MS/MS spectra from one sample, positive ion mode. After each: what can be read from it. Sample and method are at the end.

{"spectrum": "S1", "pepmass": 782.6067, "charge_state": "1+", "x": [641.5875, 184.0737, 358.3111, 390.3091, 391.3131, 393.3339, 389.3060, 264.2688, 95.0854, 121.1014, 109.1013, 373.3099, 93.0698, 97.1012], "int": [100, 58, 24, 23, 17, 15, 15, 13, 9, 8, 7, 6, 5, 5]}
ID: Low-mass fragments fit 121.1014 C9H13+, 109.1013 C8H13+, 95.0854 C7H11+. Retention time: 61.3 min.

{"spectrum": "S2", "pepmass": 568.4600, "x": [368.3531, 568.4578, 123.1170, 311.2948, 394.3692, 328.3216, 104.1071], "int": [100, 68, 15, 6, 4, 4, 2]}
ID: Low-mass fragments fit 123.1170 C9H15+. Retention time: 38.5 min.

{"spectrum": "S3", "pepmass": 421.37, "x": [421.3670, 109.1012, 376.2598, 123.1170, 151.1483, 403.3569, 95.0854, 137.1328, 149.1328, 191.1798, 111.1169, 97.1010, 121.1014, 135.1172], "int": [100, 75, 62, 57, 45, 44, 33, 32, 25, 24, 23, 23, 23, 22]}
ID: Low-mass fragments fit 151.1483 C11H19+, 149.1328 C11H17+, 137.1328 C10H17+, 135.1172 C10H15+, 123.1170 C9H15+, 121.1014 C9H13+, 111.1169 C8H15+, 109.1012 C8H13+, 97.1010 C7H13+, 95.0854 C7H11+. Retention time: 24.7 min.

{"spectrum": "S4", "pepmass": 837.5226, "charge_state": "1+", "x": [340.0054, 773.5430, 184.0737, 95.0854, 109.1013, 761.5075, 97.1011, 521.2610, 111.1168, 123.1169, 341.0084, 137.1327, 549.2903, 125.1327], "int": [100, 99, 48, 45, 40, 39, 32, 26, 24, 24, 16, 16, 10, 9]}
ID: Low-mass fragments fit 137.1327 C10H17+, 125.1327 C9H17+, 123.1169 C9H15+, 111.1168 C8H15+, 109.1013 C8H13+, 97.1011 C7H13+, 95.0854 C7H11+. Retention time: 69.3 min.

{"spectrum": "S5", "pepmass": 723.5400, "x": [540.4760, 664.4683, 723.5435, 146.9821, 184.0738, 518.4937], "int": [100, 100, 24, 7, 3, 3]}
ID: No confident match or formula. Retention time: 46.4 min.

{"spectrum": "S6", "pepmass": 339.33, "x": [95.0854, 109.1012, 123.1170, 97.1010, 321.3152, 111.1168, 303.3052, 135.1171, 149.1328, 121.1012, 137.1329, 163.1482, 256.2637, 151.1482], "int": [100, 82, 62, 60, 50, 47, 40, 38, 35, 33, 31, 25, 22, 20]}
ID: Low-mass fragments fit 137.1329 C10H17+, 135.1171 C10H15+, 123.1170 C9H15+, 121.1012 C9H13+, 111.1168 C8H15+, 109.1012 C8H13+, 97.1010 C7H13+, 95.0854 C7H11+. Retention time: 31.5 min.

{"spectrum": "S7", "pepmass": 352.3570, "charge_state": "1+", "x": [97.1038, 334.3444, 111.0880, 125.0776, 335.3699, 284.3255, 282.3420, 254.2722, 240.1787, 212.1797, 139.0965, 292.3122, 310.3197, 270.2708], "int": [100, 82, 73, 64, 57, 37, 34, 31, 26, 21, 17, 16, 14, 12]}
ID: No annotation. Retention time: 46.9 min.

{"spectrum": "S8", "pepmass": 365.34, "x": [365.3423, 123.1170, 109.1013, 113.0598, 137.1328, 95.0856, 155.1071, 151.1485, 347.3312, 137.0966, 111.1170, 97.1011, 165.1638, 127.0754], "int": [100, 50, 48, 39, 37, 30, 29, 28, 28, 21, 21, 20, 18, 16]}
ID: Low-mass fragments fit 165.1638 C12H21+, 155.1071 C9H15O2+, 151.1485 C11H19+, 137.1328 C10H17+, 137.0966 C9H13O+, 123.1170 C9H15+, 111.1170 C8H15+, 109.1013 C8H13+, 97.1011 C7H13+, 95.0856 C7H11+. Retention time: 33.5 min.

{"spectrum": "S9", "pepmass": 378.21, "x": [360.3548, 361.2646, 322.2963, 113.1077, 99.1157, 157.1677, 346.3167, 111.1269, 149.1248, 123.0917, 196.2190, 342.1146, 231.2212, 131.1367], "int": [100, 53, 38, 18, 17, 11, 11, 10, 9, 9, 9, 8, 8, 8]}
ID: Low-mass fragments fit 123.0917 C7H11N2+, 113.1077 C6H13N2+. Retention time: 24.7 min.

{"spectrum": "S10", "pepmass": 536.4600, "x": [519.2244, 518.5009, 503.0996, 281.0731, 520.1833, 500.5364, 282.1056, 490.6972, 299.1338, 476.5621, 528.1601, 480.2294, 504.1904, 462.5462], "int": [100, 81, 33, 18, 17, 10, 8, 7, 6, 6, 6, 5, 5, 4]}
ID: Likely siloxane background ion. A better scan would help confirm this. Confidence 0.93. Retention time: 43.8 min.

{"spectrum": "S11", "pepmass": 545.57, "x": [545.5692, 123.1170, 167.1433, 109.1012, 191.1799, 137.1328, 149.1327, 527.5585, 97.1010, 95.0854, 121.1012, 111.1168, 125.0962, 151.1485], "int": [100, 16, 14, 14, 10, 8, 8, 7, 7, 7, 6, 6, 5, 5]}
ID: Low-mass fragments fit 151.1485 C11H19+, 149.1327 C11H17+, 137.1328 C10H17+, 123.1170 C9H15+, 121.1012 C9H13+, 111.1168 C8H15+, 109.1012 C8H13+, 97.1010 C7H13+, 95.0854 C7H11+. Retention time: 65.7 min.

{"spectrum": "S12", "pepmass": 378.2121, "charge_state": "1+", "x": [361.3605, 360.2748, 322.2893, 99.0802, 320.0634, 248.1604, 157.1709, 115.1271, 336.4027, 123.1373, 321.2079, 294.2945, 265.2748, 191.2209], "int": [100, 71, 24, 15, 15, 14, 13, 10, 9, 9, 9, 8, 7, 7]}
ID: Low-mass fragments fit 157.1709 C9H21N2+. Retention time: 29.7 min.

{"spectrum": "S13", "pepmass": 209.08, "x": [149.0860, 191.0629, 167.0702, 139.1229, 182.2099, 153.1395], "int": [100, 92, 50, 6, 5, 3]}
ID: No confident match or formula. Retention time: 41.6 min.

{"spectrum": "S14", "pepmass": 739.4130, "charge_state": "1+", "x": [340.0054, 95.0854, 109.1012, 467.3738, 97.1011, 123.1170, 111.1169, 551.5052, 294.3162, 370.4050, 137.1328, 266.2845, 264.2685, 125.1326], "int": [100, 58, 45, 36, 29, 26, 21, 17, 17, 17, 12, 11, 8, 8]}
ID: Low-mass fragments fit 137.1328 C10H17+, 125.1326 C9H17+, 123.1170 C9H15+, 111.1169 C8H15+, 109.1012 C8H13+, 97.1011 C7H13+, 95.0854 C7H11+. Retention time: 64.0 min.

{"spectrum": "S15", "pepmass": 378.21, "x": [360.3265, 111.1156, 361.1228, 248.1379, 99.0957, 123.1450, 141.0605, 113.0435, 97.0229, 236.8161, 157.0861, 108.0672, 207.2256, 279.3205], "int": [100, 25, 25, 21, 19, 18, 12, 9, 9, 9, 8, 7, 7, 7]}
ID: No confident match or formula. Retention time: 44.9 min.

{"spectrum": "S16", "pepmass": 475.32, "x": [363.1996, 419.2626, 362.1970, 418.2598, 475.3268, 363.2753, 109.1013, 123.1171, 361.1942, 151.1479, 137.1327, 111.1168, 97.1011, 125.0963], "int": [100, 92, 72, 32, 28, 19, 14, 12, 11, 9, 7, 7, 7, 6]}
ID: Low-mass fragments fit 151.1479 C11H19+, 137.1327 C10H17+, 123.1171 C9H15+, 111.1168 C8H15+, 109.1013 C8H13+, 97.1011 C7H13+. Retention time: 34.6 min.

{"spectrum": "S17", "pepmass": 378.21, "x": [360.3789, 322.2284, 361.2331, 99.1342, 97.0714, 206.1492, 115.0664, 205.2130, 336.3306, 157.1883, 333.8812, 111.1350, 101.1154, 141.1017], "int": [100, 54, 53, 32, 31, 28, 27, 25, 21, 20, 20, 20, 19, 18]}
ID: Not annotated. Retention time: 35.1 min.

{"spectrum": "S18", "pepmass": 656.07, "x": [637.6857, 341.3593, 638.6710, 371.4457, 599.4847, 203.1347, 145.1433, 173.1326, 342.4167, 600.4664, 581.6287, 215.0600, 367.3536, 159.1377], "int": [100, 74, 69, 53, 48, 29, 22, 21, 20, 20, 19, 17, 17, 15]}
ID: Low-mass fragments fit 173.1326 C13H17+. Retention time: 59.5 min.

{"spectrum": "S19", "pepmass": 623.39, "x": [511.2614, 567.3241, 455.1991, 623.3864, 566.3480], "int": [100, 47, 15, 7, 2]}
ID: Unknown. Retention time: 59.0 min.

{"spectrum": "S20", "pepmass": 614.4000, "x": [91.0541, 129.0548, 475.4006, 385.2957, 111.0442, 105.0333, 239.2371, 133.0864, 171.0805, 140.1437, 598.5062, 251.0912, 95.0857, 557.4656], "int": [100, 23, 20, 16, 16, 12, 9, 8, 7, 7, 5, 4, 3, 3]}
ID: Low-mass fragments fit 140.1437 C9H18N+, 133.0864 C6H13O3+, 129.0548 C6H9O3+, 91.0541 C7H7+. Possible markers: 91.0541 (benzyl or tropylium). Retention time: 33.8 min.

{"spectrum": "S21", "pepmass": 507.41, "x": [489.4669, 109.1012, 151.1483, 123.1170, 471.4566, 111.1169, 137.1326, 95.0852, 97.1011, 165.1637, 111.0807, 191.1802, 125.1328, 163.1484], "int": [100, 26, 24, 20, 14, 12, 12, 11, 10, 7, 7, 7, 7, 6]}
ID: Low-mass fragments fit 165.1637 C12H21+, 163.1484 C12H19+, 151.1483 C11H19+, 137.1326 C10H17+, 125.1328 C9H17+, 123.1170 C9H15+, 111.1169 C8H15+, 111.0807 C7H11O+, 109.1012 C8H13+, 97.1011 C7H13+, 95.0852 C7H11+. Retention time: 42.7 min.

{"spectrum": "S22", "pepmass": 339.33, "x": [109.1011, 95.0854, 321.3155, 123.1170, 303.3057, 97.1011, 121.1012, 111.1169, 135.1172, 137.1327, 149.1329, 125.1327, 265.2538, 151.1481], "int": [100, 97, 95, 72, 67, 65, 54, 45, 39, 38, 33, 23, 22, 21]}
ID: Low-mass fragments fit 137.1327 C10H17+, 135.1172 C10H15+, 125.1327 C9H17+, 123.1170 C9H15+, 121.1012 C9H13+, 111.1169 C8H15+, 109.1011 C8H13+, 97.1011 C7H13+, 95.0854 C7H11+. Retention time: 32.9 min.

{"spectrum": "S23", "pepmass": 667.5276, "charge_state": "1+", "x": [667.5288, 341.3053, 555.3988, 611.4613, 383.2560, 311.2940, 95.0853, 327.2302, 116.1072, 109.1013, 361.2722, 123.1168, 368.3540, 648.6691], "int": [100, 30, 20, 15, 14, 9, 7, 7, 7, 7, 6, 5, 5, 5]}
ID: Low-mass fragments fit 123.1168 C9H15+, 116.1072 C6H14NO+, 109.1013 C8H13+, 95.0853 C7H11+. Retention time: 62.7 min.

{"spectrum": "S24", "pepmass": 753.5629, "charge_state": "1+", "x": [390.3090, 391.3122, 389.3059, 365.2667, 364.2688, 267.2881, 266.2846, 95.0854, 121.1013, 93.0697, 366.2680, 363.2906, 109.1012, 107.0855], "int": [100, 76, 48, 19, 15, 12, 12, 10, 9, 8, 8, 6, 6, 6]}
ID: Low-mass fragments fit 121.1013 C9H13+, 109.1012 C8H13+, 107.0855 C8H11+, 95.0854 C7H11+, 93.0697 C7H9+. Retention time: 57.6 min.

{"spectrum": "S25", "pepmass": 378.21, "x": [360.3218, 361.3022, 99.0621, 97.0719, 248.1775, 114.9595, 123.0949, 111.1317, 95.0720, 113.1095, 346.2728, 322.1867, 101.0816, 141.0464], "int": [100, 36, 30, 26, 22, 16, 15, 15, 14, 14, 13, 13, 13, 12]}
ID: Low-mass fragments fit 101.0816 C3H9N4+. Retention time: 39.0 min.

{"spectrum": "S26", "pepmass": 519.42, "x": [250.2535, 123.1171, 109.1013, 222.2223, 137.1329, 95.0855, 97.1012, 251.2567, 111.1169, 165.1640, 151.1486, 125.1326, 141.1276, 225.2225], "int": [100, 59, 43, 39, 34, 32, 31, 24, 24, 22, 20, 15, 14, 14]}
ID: Low-mass fragments fit 165.1640 C12H21+, 151.1486 C11H19+, 141.1276 C9H17O+, 137.1329 C10H17+, 125.1326 C9H17+, 123.1171 C9H15+, 111.1169 C8H15+, 109.1013 C8H13+, 97.1012 C7H13+, 95.0855 C7H11+. Retention time: 68.0 min.

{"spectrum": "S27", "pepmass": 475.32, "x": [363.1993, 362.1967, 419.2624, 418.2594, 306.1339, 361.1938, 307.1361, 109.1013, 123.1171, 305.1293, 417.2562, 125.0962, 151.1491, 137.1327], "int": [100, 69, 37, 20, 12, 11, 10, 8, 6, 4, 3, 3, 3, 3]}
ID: Low-mass fragments fit 123.1171 C9H15+, 109.1013 C8H13+. Retention time: 36.0 min.

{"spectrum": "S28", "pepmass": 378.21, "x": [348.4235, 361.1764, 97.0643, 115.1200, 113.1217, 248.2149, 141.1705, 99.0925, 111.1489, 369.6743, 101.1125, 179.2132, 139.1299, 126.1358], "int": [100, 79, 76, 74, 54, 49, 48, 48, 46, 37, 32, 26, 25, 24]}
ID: Low-mass fragments fit 99.0925 C5H11N2+. Retention time: 41.0 min.

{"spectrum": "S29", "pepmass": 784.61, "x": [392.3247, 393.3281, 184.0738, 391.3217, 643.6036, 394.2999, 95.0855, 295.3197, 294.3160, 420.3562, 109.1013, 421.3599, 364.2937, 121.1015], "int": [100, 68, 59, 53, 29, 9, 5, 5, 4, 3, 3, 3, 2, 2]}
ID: Best ion formula, uncertain: C45H85NO7P+. What was isolated is the M+2 isotope of that ion. Confidence 0.53. Retention time: 62.5 min.

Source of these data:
Source: Homo sapiens
Instrument: LTQ Orbitrap Velos
Treatment: mock infection
Time: 36 h
Extract: MPLEx chloroform phase (lipids)
Material: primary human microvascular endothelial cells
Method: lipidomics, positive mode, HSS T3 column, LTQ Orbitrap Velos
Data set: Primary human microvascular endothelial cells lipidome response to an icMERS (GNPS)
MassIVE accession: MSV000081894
